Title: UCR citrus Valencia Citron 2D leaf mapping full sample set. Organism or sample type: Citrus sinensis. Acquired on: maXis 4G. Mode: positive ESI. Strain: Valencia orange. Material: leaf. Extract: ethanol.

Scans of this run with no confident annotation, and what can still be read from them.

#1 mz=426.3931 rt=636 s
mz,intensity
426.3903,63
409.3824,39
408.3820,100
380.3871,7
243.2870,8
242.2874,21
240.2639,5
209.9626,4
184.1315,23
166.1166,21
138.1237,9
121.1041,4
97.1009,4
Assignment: Tentative composition C26H52NO3+. This scan alone may not settle the call. Confidence 0.83.
Fragment ions: 426.3903 = C26H52NO3+ precursor; 408.3820 = C26H50NO2+ (loss of H2O); 380.3871 = C25H50NO+ (loss of CH2O2); 184.1315 = C10H18NO2+; 97.1009 = C7H13+

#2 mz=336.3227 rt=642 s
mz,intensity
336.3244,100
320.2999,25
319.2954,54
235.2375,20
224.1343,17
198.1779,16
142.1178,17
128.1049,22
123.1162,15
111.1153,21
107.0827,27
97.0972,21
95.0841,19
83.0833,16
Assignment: Tentative composition C22H42NO+. This scan alone may not settle the call. Some main peaks are unassigned, so the spectrum may be mixed.

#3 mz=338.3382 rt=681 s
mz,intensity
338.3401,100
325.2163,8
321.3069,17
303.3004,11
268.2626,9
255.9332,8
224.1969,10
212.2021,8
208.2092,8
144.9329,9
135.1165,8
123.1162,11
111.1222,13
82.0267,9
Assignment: Mass differences fit H2O + NH3 to 303.3004. No formula scored well. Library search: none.

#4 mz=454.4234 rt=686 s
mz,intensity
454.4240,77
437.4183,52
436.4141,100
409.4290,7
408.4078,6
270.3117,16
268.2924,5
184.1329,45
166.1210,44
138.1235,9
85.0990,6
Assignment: Tentatively 10-(octadecylamino)-10-oxodecanoic acid, CCCCCCCCCCCCCCCCCCNC(=O)CCCCCCCCC(=O)O or a related isomer (C28H55NO3, [M+H]+). Class: Fatty Acyls. Confidence 0.65.
Structure candidates for C28H55NO3 [M+H]+, most likely first: 65% 10-(octadecylamino)-10-oxodecanoic acid, CCCCCCCCCCCCCCCCCCNC(=O)CCCCCCCCC(=O)O; 35% not listed
Fragment ions: 454.4240 = C28H56NO3+ precursor; 436.4141 = C28H54NO2+ (loss of H2O); 184.1329 = C10H18NO2+; 166.1210 = C10H16NO+

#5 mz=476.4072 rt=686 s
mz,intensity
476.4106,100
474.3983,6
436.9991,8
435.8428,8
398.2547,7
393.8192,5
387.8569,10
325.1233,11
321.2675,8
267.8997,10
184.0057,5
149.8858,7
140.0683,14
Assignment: Ion formula C28H55NNaO3+; adduct and structure open. Another ion of the same compound would help confirm this.

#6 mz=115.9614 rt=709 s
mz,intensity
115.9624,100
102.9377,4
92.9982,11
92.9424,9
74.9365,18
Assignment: Likely inorganic or metal-containing ion. Confidence 0.80.

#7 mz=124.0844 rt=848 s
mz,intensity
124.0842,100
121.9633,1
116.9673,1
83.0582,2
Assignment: Tentative composition C4H11N3Na+. This scan alone may not settle the call.

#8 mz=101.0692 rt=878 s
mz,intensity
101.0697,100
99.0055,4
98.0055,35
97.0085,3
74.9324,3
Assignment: Tentative composition C4H9N2O+.

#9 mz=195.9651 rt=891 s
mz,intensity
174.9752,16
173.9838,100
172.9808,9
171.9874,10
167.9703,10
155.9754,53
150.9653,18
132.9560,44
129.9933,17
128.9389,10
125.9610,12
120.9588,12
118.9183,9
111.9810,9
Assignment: Likely inorganic or metal-containing ion. This scan alone may not settle the call. Confidence 0.78.

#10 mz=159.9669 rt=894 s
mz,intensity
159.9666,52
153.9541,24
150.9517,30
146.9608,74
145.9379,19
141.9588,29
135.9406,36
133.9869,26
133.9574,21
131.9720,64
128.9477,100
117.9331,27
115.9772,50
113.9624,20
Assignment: Likely inorganic or metal-containing ion. This scan alone may not settle the call. Confidence 0.70.
